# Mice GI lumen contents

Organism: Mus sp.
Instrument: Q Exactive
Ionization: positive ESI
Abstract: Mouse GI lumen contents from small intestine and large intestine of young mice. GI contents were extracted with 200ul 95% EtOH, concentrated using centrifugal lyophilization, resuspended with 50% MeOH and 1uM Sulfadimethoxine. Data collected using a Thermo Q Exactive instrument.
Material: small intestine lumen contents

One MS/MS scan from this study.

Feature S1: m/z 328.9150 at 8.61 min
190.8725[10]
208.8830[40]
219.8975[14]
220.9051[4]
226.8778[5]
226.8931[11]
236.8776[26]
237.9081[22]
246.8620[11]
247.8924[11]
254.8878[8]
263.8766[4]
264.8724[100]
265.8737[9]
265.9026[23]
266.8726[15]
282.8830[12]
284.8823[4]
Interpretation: Reads as inorganic or metal-containing ion.
